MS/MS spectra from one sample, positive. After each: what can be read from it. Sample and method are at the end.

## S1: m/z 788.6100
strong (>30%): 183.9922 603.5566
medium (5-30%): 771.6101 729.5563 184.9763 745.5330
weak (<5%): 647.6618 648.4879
Best ion formula, uncertain: C44H87NO8P+. A better scan would help confirm this. tR 89.1 min.
Annotated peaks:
183.9922 C7H5O4P+•

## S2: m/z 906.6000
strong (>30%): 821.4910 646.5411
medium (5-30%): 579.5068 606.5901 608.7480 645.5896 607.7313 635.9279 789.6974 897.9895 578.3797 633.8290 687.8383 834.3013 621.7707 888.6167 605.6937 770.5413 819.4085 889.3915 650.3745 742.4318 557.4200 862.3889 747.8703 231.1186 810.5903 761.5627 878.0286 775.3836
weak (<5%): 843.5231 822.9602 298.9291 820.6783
Best ion formula, uncertain: C47H89NO13P+. Another ion of the same compound would help confirm this. tR 88.7 min.

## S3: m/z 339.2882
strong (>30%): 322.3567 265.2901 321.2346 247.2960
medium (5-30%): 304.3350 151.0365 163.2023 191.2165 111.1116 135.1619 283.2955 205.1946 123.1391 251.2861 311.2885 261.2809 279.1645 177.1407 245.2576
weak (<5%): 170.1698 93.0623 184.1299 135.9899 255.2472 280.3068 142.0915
Best ion formula, uncertain: C21H39O3+. Much of the strong signal is not assigned to this ion. tR 89.3 min.

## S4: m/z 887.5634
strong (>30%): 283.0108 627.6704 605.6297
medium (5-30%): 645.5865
Best ion formula, uncertain: C47H84O13P+. A better scan would help confirm this. Much of the strong signal is not assigned to this ion. tR 89.4 min.

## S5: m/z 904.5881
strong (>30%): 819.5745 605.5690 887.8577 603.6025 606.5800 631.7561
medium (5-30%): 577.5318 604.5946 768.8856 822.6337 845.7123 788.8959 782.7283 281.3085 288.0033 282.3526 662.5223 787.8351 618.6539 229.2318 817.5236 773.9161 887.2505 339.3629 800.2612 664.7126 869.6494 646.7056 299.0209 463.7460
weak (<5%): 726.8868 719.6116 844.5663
Best ion formula, uncertain: C47H87NO13P+. A better scan would help confirm this. tR 89.6 min.

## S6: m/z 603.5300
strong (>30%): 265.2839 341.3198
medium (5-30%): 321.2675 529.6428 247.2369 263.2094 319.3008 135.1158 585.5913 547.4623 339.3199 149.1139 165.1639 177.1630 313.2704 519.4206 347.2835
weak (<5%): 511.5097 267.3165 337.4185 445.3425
Best ion formula, uncertain: C39H71O4+. A better scan would help confirm this. tR 89.6 min.

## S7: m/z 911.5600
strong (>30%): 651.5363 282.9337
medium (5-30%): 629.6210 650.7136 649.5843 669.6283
A weak lead: PI 38:3, C47H85O13P, [M+Na]+. A better scan would help confirm this. tR 89.0 min.

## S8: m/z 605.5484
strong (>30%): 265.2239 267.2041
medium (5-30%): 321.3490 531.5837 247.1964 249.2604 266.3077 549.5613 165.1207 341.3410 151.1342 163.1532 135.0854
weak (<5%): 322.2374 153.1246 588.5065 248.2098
Composition C39H73O4+; not identified further. A better scan would help confirm this. tR 89.2 min.

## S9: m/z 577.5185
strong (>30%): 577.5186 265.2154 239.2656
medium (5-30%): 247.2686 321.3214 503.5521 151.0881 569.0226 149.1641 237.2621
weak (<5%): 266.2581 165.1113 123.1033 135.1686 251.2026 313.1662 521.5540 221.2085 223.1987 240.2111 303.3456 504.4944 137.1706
Best ion formula, uncertain: C37H69O4+. A better scan would help confirm this. tR 89.0 min.

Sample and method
Source: Homo sapiens
Acquired on: LTQ Orbitrap Velos
Preparation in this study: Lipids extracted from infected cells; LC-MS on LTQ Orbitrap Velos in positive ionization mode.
Sample metadata: material: cells; dose: MOI 5; strain: 2B4; treatment: icSARS-CoV delta ORF6 mutant infection; time: 60 h post-infection; method: lipidomics, positive ionization, LTQ Orbitrap Velos
Dataset: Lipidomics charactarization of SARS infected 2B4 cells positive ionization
Tags: proteomics
